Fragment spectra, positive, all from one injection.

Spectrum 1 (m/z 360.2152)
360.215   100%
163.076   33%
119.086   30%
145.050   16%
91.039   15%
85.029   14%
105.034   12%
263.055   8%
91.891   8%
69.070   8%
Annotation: C19H31NNaO4+; most likely C19H31NO4 as [M+Na]+. No structure assigned. This ion alone may not settle the call. tR 5.7 min.
Assigned peaks: 69.070: C5H9+; 85.029: C4H5O2+; 91.039: C3H7O3+; 105.034: C7H5O+; 119.086: C9H11+; 145.050: C6H9O4+; 163.076: C10H11O2+; 360.215: C19H31NNaO4+ (precursor)

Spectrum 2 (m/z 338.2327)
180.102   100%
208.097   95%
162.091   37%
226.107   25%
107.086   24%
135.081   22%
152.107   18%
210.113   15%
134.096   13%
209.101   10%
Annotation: C19H32NO4+; most likely C19H31NO4 as [M+H]+. No structure assigned. tR 5.7 min.
Assigned peaks: 107.086: C8H11+; 134.096: C9H12N+; 135.081: C9H11O+; 152.107: C9H14NO+; 162.091: C10H12NO+; 180.102: C10H14NO2+; 208.097: C11H14NO3+; 210.113: C11H16NO3+; 226.107: C11H16NO4+

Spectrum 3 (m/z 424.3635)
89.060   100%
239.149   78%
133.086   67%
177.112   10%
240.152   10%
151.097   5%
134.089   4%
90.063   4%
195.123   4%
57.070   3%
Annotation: [M+NH4]+ of C22H46O6; probably Laureth-5, CCCCCCCCCCCCOCCOCCOCCOCCOCCO or a near isomer. tR 5.8 min.
Assigned peaks: 151.097: C6H15O4+; 195.123: C8H19O5+; 239.149: C10H23O6+
Possible structures for C22H46O6 [M+NH4]+ (probability): Laureth-5, CCCCCCCCCCCCOCCOCCOCCOCCOCCO: 49%; CCCCCCCCCCC(C)OCCOCCOCCOCCOCCO: 17%; CCCCCCCCCC(CC)OCCOCCOCCOCCOCCO: 9%; CCCCCCCC(CCCC)OCCOCCOCCOCCOCCO: 4%; something else: 21%

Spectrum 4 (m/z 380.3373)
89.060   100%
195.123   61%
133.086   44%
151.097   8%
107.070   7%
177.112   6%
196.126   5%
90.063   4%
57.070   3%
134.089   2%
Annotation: [M+NH4]+ of C20H42O5; a weak lead is 3,6,9,12-Tetraoxatetracosan-1-ol, CCCCCCCCCCCCOCCOCCOCCOCCO or something close to it. tR 5.8 min.
Assigned peaks: 107.070: C4H11O3+; 151.097: C6H15O4+; 195.123: C8H19O5+
Possible structures for C20H42O5 [M+NH4]+ (probability): 3,6,9,12-Tetraoxatetracosan-1-ol, CCCCCCCCCCCCOCCOCCOCCOCCO: 69%; 2-[2-[2-(2-dodecan-2-yloxyethoxy)ethoxy]ethoxy]ethanol, CCCCCCCCCCC(C)OCCOCCOCCOCCO: 9%; 2-[2-[2-(2-dodecan-3-yloxyethoxy)ethoxy]ethoxy]ethanol, CCCCCCCCCC(CC)OCCOCCOCCOCCO: 6%; something else: 16%

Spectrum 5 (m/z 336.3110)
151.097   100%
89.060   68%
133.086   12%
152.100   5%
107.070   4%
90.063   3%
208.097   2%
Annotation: [M+NH4]+ of C18H38O4; probably Triethylene Glycol Monododecyl Ether, CCCCCCCCCCCCOCCOCCOCCO or a near isomer. Class: Organooxygen compounds. tR 5.8 min.
Assigned peaks: 107.070: C4H11O3+; 151.097: C6H15O4+
Possible structures for C18H38O4 [M+NH4]+ (probability): Triethylene Glycol Monododecyl Ether, CCCCCCCCCCCCOCCOCCOCCO: 78%; 2-[2-(2-dodecan-2-yloxyethoxy)ethoxy]ethanol, CCCCCCCCCCC(C)OCCOCCOCCO: 5%; 2-[2-(2-dodecan-3-yloxyethoxy)ethoxy]ethanol, CCCCCCCCCC(CC)OCCOCCOCCO: 4%; something else: 13%

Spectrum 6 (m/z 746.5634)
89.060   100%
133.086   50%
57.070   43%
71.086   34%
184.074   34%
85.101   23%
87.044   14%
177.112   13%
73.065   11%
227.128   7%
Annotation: By mass alone: 133.086 C6H13O3+, 89.060 C4H9O2+, 87.044 C4H7O2+, 85.101 C6H13+, 73.065 C4H9O+, 71.086 C5H11+. tR 5.8 min.

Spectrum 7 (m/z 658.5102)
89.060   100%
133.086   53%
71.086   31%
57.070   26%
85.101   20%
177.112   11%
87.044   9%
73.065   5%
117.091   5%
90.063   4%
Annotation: [M+NH4]+ of C33H68O11; a weak lead is C13-Alcohol-10-ethoxylate, CCCCCCCCCCCCCOCCOCCOCCOCCOCCOCCOCCOCCOCCOCCO or something close to it. Class: Organooxygen compounds. tR 5.8 min.
Assigned peaks: 57.070: C4H9+; 71.086: C5H11+; 73.065: C4H9O+; 85.101: C6H13+; 87.044: C4H7O2+; 89.060: C4H9O2+; 117.091: C6H13O2+; 133.086: C6H13O3+; 177.112: C8H17O4+
Possible structures for C33H68O11 [M+NH4]+ (probability): C13-Alcohol-10-ethoxylate, CCCCCCCCCCCCCOCCOCCOCCOCCOCCOCCOCCOCCOCCOCCO: 38%; CC(C)CCCCCCCCCCOCCOCCOCCOCCOCCOCCOCCOCCOCCOCCO: 4%; something else: 58%

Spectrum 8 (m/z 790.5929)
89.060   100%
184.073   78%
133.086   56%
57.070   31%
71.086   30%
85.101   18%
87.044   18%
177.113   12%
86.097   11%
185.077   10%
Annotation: By mass alone: 133.086 C6H13O3+, 89.060 C4H9O2+, 87.044 C4H7O2+, 86.097 C5H12N+, 85.101 C6H13+, 71.086 C5H11+, 57.070 C4H9+. tR 5.8 min.

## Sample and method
Organism or sample type: Homo sapiens
Instrument: Q Exactive
Material: human milk
Accession: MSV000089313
